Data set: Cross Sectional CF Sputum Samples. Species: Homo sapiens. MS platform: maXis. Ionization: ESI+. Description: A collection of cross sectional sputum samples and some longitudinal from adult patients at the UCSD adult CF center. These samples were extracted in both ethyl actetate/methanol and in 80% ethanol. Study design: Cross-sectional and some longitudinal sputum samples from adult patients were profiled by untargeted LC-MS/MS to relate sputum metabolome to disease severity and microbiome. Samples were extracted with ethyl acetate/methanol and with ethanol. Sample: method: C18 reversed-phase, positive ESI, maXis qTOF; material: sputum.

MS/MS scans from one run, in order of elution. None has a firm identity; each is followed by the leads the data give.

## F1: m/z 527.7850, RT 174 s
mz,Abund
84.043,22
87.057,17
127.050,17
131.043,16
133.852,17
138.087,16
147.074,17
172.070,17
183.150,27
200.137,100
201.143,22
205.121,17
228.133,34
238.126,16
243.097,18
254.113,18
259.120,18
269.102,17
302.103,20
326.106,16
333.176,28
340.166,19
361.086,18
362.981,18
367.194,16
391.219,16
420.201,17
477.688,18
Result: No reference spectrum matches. No confident formula. Small ions: 172.070 C6H10N3O3+.

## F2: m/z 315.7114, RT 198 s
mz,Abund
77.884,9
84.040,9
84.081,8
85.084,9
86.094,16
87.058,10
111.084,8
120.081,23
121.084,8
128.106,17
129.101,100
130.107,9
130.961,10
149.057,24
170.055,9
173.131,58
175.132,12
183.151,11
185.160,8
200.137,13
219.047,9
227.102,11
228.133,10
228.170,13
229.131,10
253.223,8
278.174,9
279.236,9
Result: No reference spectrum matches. No confident formula. Small ions: 84.081 C5H10N+.

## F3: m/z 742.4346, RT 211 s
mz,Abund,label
55.038,15,
89.126,14,
115.087,15,C5H11N2O+
117.066,15,C4H9N2O2+
147.071,23,
159.099,14,
183.150,19,C10H19N2O+
187.103,14,
204.007,17,
211.142,100,C9H17N5O+•
216.118,15,
226.116,25,
228.107,18,C7H18NO7+
244.126,34,C5H18N5O6+
264.126,24,
297.161,16,C18H21N2O2+
310.206,40,C11H28N5O5+
310.981,14,
312.158,34,
395.302,14,
424.294,21,
425.239,28,
524.302,26,
543.275,15,C23H39N6O9+
544.768,15,
567.324,14,
631.299,15,
637.381,17,
Result: Best ion formula, uncertain: C34H60N7O11+. A better scan would help confirm this.

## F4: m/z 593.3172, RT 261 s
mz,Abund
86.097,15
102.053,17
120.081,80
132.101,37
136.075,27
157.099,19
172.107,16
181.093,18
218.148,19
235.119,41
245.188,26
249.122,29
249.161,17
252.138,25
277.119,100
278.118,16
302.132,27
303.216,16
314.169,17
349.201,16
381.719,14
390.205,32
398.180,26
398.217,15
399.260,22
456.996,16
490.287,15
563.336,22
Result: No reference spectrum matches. No confident formula. Small ions: 120.081 C8H10N+, 86.097 C5H12N+.

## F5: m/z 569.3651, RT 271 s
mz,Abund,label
86.096,11,C5H12N+
88.041,13,
102.060,11,
129.103,17,C6H13N2O+
130.064,10,
199.177,15,
201.124,50,C9H17N2O3+
202.124,11,
211.157,16,
228.140,12,
228.167,10,
229.116,26,C5H17N4O6+
229.153,100,
230.155,28,
242.151,13,
273.148,12,C17H21O3+
328.226,13,C21H30NO2+
342.199,25,C11H28N5O7+
359.231,12,
389.762,11,
392.132,13,
440.320,16,
452.291,14,C25H36N6O2+•
455.820,12,
456.317,18,C22H42N5O5+
469.327,11,
470.264,24,
555.401,17,
Result: Best ion formula, uncertain: C27H49N6O7+. A better scan would help confirm this.

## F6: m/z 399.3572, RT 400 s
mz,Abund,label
85.031,8,
87.035,9,
104.070,8,C4H10NO2+
123.120,6,
134.996,7,
207.162,7,
214.867,8,
219.213,12,
232.140,4,
237.225,9,
239.234,5,
244.168,5,
250.930,5,
265.246,5,
270.281,4,
282.252,5,
293.149,6,
293.963,4,
294.042,6,
296.296,100,C19H38NO+
296.713,7,
297.295,27,
298.298,12,
369.148,6,
379.312,6,
Result: Ion C23H47N2O3+, likely [M+H]+ of C23H46N2O3; structure open. Likely class: Carboxylic acids and derivatives.
Possible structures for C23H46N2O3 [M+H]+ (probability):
- pendecamaine, CCCCCCCCCCCCCCCC(=O)NCCC[N+](C)(C)CC(=O)[O-], p=0.49
- none of these, p=0.51

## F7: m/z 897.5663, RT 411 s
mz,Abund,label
104.102,7,
117.092,5,C6H13O2+
266.283,7,C18H36N+
317.005,5,
340.150,6,
369.235,5,
417.238,27,
419.260,6,
428.045,7,
435.239,5,
442.272,6,
460.276,100,
461.280,11,
462.283,9,
464.348,5,
482.255,7,
484.975,6,
500.183,6,
518.314,9,
519.158,5,
519.307,12,
523.338,5,
544.334,11,
545.333,12,
725.562,5,
793.133,6,
873.450,5,
884.542,5,
Result: Tentatively the lipid LPE O-16:1 (C21H44NO6P, [2M+Na]+). This ion alone may not settle the call.

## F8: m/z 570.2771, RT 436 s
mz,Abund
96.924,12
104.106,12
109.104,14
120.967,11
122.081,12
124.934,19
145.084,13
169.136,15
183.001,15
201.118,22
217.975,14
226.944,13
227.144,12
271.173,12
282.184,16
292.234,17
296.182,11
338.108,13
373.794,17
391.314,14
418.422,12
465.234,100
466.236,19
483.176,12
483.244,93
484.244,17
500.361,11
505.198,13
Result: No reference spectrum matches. No confident formula. Small ions: 122.081 C4H12NO3+, 104.106 C5H14NO+.

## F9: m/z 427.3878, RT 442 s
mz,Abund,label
95.084,6,
97.104,8,
99.083,6,
120.103,6,C5H14NO2+
137.133,6,C10H17+
155.010,7,
155.151,8,
156.118,6,
167.141,5,
174.160,8,
176.057,5,
243.022,5,
267.282,5,
281.170,5,
297.276,6,
299.011,5,
304.842,6,
309.274,13,
310.285,5,
310.319,8,
313.270,9,
315.185,6,
324.163,6,
324.324,100,C21H42NO+
324.368,7,
325.331,13,
326.334,6,
326.382,8,
Result: Ion C25H51N2O3+, likely [M+H]+ of C25H50N2O3; structure open. A better scan would help confirm this.
Possible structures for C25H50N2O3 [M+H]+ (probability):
- carboxymethyl-dimethyl-[3-(octadecanoylamino)propyl]azanium, CCCCCCCCCCCCCCCCCC(=O)NCCC[N+](C)(C)CC(=O)[O-], p=0.41
- CC(C)CCCCCCCCCCCCCCC(=O)NCCC[N+](C)(C)CC(=O)[O-], p=0.09
- none of these, p=0.50

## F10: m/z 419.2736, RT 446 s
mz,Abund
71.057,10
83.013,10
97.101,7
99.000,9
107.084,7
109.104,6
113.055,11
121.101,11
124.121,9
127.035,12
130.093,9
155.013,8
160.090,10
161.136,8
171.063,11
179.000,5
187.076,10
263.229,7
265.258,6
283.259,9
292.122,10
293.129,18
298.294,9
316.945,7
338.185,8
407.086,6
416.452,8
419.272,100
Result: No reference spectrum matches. No confident formula. Small ions: 121.101 C9H13+, 97.101 C7H13+, 83.013 C4H3O2+.

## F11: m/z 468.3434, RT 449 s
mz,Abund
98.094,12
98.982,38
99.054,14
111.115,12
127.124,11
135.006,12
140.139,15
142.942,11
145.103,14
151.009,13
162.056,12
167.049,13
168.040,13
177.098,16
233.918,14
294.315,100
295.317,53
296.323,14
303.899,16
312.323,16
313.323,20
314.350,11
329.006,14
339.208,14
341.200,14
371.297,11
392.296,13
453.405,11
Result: Composition C23H51NO6P+; not identified further. A better scan would help confirm this.

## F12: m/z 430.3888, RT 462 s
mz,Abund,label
91.058,10,
93.063,9,
125.155,7,
151.012,10,
158.963,6,
164.941,6,
165.091,6,C10H13O2+
166.094,7,
168.163,6,
174.139,6,
190.962,6,
209.075,9,
223.929,5,
282.281,4,
293.142,4,
304.225,7,
309.685,4,
311.293,100,C20H39O2+
312.300,17,
313.307,9,
313.993,5,
314.293,4,
326.164,6,
328.364,5,
337.180,7,
343.219,5,
344.177,5,
430.391,6,C25H52NO4+ (precursor)
Result: Best ion formula, uncertain: C25H52NO4+.

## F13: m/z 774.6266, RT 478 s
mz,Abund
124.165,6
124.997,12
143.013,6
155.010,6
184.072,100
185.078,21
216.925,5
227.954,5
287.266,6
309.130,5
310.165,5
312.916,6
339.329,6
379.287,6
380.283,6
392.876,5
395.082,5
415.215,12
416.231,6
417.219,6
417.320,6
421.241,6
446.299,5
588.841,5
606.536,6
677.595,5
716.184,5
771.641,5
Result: Best ion formula, uncertain: C44H87NO7P+. What was isolated is the M+2 isotope of that ion.

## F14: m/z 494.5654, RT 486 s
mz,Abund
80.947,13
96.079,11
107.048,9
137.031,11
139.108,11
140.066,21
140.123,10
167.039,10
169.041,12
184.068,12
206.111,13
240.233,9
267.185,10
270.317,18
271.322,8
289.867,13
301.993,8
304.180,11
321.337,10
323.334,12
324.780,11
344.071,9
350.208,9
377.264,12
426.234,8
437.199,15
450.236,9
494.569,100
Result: Best ion formula, uncertain: C34H72N+. Some main peaks are unassigned, so the spectrum may be mixed.

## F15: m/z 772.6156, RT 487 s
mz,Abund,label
48.978,6,
120.966,5,
146.979,5,
176.060,6,
183.981,5,
184.074,100,
185.077,11,
273.184,12,C18H25O2+
274.178,7,
295.076,5,
311.291,5,
314.375,5,
337.119,6,
337.268,6,
361.269,6,
365.924,5,
372.736,5,
385.277,6,
386.239,6,
401.236,5,
416.364,5,
563.544,6,
596.160,6,
697.472,6,
710.517,6,
711.516,8,
731.435,6,
772.610,6,
Result: Likely the lipid PC O-36:2 (C44H86NO7P, [M+H]+). A better scan would help confirm this.

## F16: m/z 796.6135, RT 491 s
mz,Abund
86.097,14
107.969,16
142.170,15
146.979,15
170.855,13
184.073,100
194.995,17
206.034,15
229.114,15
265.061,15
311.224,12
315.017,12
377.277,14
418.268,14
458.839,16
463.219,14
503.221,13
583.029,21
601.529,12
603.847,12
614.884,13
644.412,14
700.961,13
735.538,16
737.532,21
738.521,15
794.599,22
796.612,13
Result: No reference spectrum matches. No confident formula. Small ions: 86.097 C5H12N+.

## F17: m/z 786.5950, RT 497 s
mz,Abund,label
104.105,13,
125.002,10,
146.979,11,
170.138,9,
171.065,12,C8H11O4+
184.073,100,C5H15NO4P+
185.071,11,
225.168,11,
259.196,13,
323.201,9,C22H27O2+
331.187,9,C13H32O7P+
332.839,9,
382.236,12,
427.091,9,
435.281,11,
463.252,9,
544.504,9,
586.389,9,C31H57NO7P+
599.485,10,
600.494,10,
603.537,9,
604.526,11,
605.545,34,
643.625,10,C40H83O5+
663.409,9,
736.101,10,
783.595,13,
786.600,12,C44H85NO8P+ (precursor)
Result: Best ion formula, uncertain: C44H85NO8P+. A better scan would help confirm this.

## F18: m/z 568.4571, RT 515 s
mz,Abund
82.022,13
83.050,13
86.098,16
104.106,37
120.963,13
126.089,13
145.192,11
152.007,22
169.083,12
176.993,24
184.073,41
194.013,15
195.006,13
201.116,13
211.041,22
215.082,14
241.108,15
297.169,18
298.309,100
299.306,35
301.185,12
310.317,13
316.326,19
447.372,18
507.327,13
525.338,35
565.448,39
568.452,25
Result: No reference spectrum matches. No confident formula. Small ions: 104.106 C5H14NO+, 83.050 C5H7O+.

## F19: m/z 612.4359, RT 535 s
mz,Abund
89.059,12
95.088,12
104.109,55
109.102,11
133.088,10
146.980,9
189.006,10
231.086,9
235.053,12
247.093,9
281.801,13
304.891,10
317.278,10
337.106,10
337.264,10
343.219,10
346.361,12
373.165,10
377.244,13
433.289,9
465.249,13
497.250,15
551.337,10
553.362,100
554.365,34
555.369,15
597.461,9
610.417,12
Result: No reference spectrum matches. No confident formula. Mass differences fit C3H9N to 553.362. Small ions: 109.102 C8H13+, 89.059 C4H9O2+.
